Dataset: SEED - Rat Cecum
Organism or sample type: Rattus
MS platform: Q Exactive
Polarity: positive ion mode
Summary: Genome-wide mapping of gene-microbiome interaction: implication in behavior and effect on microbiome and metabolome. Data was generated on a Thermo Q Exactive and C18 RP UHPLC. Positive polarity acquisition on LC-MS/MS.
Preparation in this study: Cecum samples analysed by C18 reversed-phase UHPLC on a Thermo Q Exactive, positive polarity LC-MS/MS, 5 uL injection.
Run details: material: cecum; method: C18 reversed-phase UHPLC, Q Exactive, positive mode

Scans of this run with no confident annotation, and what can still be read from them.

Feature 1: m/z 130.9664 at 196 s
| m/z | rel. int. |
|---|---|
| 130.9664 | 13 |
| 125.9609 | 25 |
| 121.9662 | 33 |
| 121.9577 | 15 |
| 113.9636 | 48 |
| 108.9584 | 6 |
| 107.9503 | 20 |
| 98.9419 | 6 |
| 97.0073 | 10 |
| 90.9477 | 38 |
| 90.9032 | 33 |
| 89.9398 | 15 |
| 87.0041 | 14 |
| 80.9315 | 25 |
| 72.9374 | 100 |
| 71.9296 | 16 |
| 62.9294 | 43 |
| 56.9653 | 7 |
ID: Likely inorganic or metal-containing ion. (p = 0.80)

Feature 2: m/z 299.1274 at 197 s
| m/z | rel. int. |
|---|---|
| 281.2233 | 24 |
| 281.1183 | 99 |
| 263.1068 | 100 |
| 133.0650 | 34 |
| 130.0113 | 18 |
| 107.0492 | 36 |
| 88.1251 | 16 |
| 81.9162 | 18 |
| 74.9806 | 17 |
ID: Tentatively Enterolactone, O=C1OCC(Cc2cccc(O)c2)C1Cc1cccc(O)c1 (C18H18O4, [M+H]+).

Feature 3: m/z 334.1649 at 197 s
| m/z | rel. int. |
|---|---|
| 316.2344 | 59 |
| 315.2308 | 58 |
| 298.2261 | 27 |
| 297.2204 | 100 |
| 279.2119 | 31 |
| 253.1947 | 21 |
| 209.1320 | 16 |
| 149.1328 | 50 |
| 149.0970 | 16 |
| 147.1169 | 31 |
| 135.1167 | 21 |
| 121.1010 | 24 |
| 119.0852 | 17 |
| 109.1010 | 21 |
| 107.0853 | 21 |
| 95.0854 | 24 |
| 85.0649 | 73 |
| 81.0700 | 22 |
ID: Ion C18H24NO5+, likely [M+NH4]+ of C18H20O5; structure open. This scan alone may not settle the call. (p = 0.92).
Peak assignments: 81.0700 C6H9+; 85.0649 C5H9O+; 95.0854 C7H11+; 107.0853 C8H11+; 109.1010 C8H13+; 119.0852 C9H11+; 121.1010 C9H13+; 135.1167 C10H15+; 147.1169 C11H15+; 149.0970 C10H13O+; 149.1328 C11H17+; 209.1320 C16H17+

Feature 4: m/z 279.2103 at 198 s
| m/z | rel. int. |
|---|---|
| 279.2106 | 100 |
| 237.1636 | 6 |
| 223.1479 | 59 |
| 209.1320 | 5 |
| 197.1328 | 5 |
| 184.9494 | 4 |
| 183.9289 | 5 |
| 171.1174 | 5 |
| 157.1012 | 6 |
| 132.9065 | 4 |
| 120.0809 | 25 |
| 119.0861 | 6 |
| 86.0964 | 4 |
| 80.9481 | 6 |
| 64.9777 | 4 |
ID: Precursor loses C4H8 to 223.1479.

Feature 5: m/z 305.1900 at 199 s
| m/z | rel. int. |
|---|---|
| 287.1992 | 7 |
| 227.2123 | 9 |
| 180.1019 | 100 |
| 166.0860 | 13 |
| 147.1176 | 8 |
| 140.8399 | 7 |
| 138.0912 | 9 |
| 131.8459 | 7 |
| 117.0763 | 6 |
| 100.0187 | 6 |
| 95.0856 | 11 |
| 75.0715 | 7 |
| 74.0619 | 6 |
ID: Not annotated.

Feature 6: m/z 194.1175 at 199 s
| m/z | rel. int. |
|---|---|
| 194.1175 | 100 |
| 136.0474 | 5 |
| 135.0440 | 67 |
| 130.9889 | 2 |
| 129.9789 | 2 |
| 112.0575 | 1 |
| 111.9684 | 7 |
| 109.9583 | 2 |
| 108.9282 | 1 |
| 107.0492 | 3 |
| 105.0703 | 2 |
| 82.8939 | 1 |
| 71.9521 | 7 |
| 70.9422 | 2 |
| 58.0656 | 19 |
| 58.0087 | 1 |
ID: Ion C11H16NO2+, likely [M]+ of C11H16NO2; structure open. This scan alone may not settle the call. (p = 0.76).
Ranked candidates for C11H16NO2 [M]+: 0.43 (4-carboxyphenyl)methyl-trimethylazanium, C[N+](C)(C)Cc1ccc(C(=O)O)cc1; 0.03 (3-carboxyphenyl)methyl-trimethylazanium, C[N+](C)(C)Cc1cccc(C(=O)O)c1; 0.54 not listed
Peak assignments: 58.0656 C3H8N+; 107.0492 C7H7O+ (C4H9NO lost); 135.0440 C8H7O2+ (C3H9N lost); 194.1175 C11H16NO2+ precursor

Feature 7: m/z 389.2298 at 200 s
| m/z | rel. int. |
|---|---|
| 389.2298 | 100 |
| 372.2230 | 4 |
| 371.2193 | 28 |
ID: Tentatively Arbaprostil, CCCCCC(C)(O)C=CC1C(O)CC(=O)C1CC=CCCCC(=O)O (C21H34O5, [M+Na]+). Likely class: Fatty Acyls. (p = 0.65).
Ranked candidates for C21H34O5 [M+Na]+: 0.65 Arbaprostil, CCCCCC(C)(O)C=CC1C(O)CC(=O)C1CC=CCCCC(=O)O; 0.04 Prostaglandin E2 methyl ester, CCCCCC(O)C=CC1C(O)CC(=O)C1CC=CCCCC(=O)OC; 0.03 CCCCCC(O)C=CC1C(CCCCCCC(=O)O)=C(C=O)CC1O; 0.28 not listed
Peak assignments: 371.2193 C21H32NaO4+ (H2O lost); 389.2298 C21H34NaO5+ precursor

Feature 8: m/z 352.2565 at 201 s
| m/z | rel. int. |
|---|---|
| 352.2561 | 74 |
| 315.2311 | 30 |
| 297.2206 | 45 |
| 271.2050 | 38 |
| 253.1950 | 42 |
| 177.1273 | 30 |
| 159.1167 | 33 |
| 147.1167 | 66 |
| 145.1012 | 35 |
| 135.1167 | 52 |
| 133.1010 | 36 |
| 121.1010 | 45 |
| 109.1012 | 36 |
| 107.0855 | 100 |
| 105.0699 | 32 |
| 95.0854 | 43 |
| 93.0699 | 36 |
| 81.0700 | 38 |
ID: No annotation.

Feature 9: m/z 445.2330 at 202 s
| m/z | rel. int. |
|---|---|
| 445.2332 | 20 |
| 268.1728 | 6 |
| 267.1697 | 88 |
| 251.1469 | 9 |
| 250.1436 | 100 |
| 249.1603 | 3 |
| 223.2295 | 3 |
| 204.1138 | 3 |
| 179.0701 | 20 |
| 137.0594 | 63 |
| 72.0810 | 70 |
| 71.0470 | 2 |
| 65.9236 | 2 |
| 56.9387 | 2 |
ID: Tentatively JBIR-94, COc1cc(CCC(=O)NCCCCNC(=O)CCc2ccc(O)c(OC)c2)ccc1O (C24H32N2O6, [M+H]+). Likely class: Phenols. (p = 0.70).
Ranked candidates for C24H32N2O6 [M+H]+: 0.70 JBIR-94, COc1cc(CCC(=O)NCCCCNC(=O)CCc2ccc(O)c(OC)c2)ccc1O; 0.30 not listed
Peak assignments: 72.0810 C4H10N+; 137.0594 C8H9O2+; 179.0701 C10H11O3+; 250.1436 C14H20NO3+; 267.1697 C14H23N2O3+; 445.2332 C24H33N2O6+ precursor

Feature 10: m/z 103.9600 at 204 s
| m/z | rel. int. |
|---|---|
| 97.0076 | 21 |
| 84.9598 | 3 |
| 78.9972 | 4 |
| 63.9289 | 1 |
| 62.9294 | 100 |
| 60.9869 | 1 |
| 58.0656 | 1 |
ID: Likely inorganic or metal-containing ion. (p = 0.80)

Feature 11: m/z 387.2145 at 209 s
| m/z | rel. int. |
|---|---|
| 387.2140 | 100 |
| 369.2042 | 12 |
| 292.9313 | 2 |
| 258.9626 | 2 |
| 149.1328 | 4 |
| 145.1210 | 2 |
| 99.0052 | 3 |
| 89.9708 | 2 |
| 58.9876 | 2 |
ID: Ion C21H32NaO5+, likely [M+Na]+ of C21H32O5; structure open. (p = 0.77).
Ranked candidates for C21H32O5 [M+Na]+: 0.25 Tetrahydrocortisone, CC12CCC(O)CC1CCC1C2C(=O)CC2(C)C1CCC2(O)C(=O)CO; 0.75 not listed
Peak assignments: 99.0052 C2H4NaO3+; 149.1328 C11H17+; 369.2042 C21H30NaO4+ (H2O lost); 387.2140 C21H32NaO5+ precursor

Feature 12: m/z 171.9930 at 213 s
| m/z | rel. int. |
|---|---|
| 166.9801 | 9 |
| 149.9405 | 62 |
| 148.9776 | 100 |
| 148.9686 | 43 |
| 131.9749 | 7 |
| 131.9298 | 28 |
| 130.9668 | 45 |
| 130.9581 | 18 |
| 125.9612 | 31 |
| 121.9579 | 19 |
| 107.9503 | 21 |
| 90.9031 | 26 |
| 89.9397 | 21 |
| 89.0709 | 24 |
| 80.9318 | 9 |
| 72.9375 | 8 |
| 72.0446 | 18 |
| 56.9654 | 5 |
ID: Likely inorganic or metal-containing ion. This scan alone may not settle the call. (p = 0.78)

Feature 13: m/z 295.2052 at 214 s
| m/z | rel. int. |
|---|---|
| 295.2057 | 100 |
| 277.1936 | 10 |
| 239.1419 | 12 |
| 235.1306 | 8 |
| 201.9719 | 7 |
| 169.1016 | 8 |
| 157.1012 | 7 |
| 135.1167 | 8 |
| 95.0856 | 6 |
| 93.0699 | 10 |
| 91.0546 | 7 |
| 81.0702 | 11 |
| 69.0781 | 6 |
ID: The ion is C21H27O+. (p = 0.97).
Ranked candidates: 0.24 Tibolone, C#CC1(O)CCC2C3C(C)CC4=C(CCC(=O)C4)C3CCC21C as [M+H-H2O]+; 0.04 4-[4-(1-adamantyl)phenyl]-2-methylbut-3-yn-2-ol, CC(C)(O)C#Cc1ccc(C23CC4CC(CC(C4)C2)C3)cc1 as [M+H]+; 0.03 CC(C=CC1=CC2CC(C1C)C2(C)C)=CC=CC(C)=CC(=O)O as [M+H-H2O]+; 0.03 Bezisterim, C#CC1(O)CCC2C3C(O)C=C4CC(O)CCC4(C)C3CCC21C as [M+H-2H2O]+; 0.66 not listed
Peak assignments: 81.0702 C6H9+; 91.0546 C7H7+; 93.0699 C7H9+; 95.0856 C7H11+; 135.1167 C10H15+; 157.1012 C12H13+; 169.1016 C13H13+; 295.2057 C21H27O+ precursor

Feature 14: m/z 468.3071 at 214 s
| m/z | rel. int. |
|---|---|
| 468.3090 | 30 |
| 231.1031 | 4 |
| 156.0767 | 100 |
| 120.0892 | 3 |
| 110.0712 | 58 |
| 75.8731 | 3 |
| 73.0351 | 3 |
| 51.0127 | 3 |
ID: Ion formula probably C24H42N3O6+. (p = 0.50).
Ranked candidates for C24H41N3O6 [M+H]+: 0.11 CCCCCCCCC1OOC(CCCCCCCC(=O)NC(Cc2cnc[nH]2)C(=O)O)O1 (in silico); 0.89 not listed
Peak assignments: 110.0712 C5H8N3+; 156.0767 C6H10N3O2+; 468.3090 C24H42N3O6+ precursor

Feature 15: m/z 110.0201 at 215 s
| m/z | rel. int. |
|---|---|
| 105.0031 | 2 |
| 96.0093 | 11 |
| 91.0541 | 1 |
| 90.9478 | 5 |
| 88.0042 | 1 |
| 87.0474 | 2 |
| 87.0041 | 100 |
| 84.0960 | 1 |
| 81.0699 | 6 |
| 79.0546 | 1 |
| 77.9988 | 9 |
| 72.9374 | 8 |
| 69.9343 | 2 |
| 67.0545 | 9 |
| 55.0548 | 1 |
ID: Reads as magnesium adduct ion (MgC2H4N3O+). This scan alone may not settle the call. (p = 0.90)
